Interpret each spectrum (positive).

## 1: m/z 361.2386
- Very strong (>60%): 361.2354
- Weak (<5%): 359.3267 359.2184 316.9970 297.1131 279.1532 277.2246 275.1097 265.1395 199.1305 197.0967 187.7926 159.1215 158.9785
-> Tentative composition C22H33O4+. A better scan would help confirm this. tR 348 s.

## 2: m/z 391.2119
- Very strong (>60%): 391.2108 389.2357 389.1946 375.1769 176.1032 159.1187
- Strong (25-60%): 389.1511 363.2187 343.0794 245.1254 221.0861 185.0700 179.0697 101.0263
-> Tentative composition C22H31O6+. A better scan would help confirm this. Much of the strong signal is not assigned to this ion. tR 188 s.

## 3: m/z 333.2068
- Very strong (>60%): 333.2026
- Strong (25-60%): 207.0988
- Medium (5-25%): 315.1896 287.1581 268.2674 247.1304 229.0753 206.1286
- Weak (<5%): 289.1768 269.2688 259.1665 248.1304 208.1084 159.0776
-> Tentative composition C20H29O4+. tR 303 s.

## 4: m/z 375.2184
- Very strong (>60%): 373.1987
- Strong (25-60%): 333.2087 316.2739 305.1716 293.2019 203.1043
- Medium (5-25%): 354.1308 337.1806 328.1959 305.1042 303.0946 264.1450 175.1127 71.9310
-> Tentative composition C20H32NaO5+. Another ion of the same compound would help confirm this. tR 249 s.

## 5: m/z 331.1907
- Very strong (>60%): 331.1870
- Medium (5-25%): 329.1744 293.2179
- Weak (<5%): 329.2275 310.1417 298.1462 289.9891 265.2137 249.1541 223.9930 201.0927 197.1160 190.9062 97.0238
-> Tentative composition C18H28NaO4+. A better scan would help confirm this. tR 263 s.

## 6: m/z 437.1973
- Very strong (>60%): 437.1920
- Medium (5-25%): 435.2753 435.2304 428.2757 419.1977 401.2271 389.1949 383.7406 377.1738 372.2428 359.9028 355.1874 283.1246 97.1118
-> Tentative composition C24H30NaO6+. Another ion of the same compound would help confirm this. tR 225 s.

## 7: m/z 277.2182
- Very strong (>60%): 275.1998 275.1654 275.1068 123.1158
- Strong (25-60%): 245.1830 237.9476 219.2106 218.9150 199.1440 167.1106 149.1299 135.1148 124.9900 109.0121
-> Tentative composition C18H29O2+. A better scan would help confirm this. Much of the strong signal is not assigned to this ion. tR 344 s.

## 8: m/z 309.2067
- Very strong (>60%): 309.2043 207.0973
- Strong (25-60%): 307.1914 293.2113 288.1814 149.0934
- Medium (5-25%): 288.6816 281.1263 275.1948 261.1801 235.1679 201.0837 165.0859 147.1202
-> Tentative composition C16H30NaO4+. A better scan would help confirm this. tR 298 s.

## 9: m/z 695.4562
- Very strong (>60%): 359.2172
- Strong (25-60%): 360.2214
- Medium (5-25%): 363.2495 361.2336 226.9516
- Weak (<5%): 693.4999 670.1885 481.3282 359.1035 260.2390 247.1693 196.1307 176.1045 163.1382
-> Tentative composition C40H64NaO8+. Estimated probability 0.81. tR 402 s.

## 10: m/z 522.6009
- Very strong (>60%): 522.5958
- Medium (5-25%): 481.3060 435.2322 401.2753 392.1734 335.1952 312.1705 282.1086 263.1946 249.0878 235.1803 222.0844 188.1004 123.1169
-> Tentative composition C36H76N+. A better scan would help confirm this. tR 463 s.

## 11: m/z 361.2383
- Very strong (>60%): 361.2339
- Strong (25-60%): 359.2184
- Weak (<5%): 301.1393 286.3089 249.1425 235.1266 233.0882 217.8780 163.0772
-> Tentative composition C22H33O4+. A better scan would help confirm this. tR 374 s.

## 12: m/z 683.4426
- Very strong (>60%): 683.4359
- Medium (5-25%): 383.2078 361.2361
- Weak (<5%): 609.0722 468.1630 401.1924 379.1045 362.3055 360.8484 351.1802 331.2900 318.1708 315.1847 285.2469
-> Tentative composition C35H64NaO11+. Another ion of the same compound would help confirm this. Estimated probability 0.66. tR 369 s.

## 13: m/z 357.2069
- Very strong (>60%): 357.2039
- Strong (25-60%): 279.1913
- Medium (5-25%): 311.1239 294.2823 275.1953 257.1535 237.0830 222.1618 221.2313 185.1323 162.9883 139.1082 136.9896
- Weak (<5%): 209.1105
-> Tentative composition C20H30NaO4+. Another ion of the same compound would help confirm this. tR 333 s.

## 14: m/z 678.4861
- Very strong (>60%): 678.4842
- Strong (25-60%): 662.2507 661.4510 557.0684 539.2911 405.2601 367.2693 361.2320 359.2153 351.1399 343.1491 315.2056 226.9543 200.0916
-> Tentative composition C35H68NO11+. A better scan would help confirm this. tR 372 s.

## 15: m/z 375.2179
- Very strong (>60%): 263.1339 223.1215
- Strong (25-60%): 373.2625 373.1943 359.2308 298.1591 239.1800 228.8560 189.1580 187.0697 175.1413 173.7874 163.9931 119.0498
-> Tentative composition C20H32NaO5+. A better scan would help confirm this. tR 328 s.

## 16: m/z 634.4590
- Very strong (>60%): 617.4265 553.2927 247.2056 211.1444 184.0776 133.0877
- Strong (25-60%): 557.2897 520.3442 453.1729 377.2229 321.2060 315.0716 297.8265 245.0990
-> Tentative composition C33H64NO10+. A better scan would help confirm this. tR 375 s.

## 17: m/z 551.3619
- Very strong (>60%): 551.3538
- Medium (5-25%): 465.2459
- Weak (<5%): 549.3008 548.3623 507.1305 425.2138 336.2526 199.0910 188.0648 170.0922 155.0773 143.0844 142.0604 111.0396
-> Tentative composition C29H52NaO8+. Another ion of the same compound would help confirm this. tR 380 s.

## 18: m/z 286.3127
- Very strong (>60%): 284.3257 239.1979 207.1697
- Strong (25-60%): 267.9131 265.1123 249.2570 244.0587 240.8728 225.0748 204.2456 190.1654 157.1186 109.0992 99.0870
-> Tentative composition C18H40NO+. A better scan would help confirm this. tR 440 s.

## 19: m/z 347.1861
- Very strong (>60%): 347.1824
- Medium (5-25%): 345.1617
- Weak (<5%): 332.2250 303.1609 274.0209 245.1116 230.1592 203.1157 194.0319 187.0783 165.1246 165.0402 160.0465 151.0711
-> Tentative composition C18H28NaO5+. Another ion of the same compound would help confirm this. tR 196 s.

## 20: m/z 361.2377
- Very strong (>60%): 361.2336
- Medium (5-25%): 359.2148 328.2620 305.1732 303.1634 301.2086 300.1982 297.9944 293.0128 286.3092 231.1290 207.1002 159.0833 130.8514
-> Tentative composition C20H34NaO4+. A better scan would help confirm this. tR 430 s.

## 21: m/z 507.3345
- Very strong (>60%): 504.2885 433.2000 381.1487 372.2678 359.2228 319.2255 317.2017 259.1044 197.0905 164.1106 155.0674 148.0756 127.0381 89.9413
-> Tentative composition C29H47O7+. A better scan would help confirm this. tR 379 s.

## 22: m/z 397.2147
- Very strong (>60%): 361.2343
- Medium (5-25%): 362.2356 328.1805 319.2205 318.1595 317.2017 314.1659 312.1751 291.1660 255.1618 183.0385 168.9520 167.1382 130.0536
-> Tentative composition C23H34KO3+. Another ion of the same compound would help confirm this. Much of the strong signal is not assigned to this ion. tR 321 s.

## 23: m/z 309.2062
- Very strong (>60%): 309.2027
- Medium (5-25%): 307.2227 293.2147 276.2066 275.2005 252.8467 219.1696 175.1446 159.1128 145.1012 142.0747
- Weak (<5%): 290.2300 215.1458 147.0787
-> Tentative composition C16H30NaO4+. A better scan would help confirm this. tR 415 s.

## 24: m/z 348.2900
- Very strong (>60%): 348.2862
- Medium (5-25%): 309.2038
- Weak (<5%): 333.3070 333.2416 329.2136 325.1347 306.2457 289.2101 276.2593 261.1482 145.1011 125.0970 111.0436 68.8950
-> Tentative composition C22H38NO2+. A better scan would help confirm this. tR 414 s.

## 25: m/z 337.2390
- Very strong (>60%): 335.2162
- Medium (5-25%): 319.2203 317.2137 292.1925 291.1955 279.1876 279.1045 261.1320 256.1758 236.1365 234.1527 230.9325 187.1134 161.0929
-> Tentative composition C20H33O4+. A better scan would help confirm this. Much of the strong signal is not assigned to this ion. tR 232 s.

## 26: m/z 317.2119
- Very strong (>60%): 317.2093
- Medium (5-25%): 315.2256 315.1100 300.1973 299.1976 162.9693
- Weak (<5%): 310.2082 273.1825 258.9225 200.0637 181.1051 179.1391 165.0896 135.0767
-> Tentative composition C20H29O3+. tR 276 s.

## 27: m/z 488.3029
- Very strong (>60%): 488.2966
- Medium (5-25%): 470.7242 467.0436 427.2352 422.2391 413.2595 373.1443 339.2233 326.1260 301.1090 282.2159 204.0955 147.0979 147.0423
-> Tentative composition C26H43NNaO6+. A better scan would help confirm this. tR 179 s.

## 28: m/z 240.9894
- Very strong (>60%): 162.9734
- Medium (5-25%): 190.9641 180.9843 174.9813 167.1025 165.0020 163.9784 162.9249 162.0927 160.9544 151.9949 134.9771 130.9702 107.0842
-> Likely inorganic or metal-containing ion. A better scan would help confirm this. Estimated probability 0.76. tR 64 s.

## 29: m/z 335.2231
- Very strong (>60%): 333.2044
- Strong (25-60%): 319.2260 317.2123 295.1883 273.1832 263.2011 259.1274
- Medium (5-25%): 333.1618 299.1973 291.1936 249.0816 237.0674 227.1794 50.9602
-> Tentative composition C20H31O4+. tR 234 s.

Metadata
Source: Cyanobacteria
Acquired on: maXis
Preparation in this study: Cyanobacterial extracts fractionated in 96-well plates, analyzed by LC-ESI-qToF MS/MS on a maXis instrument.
Run details: method: LC-ESI-qToF MS/MS, maXis
Project: Cyanobacteria
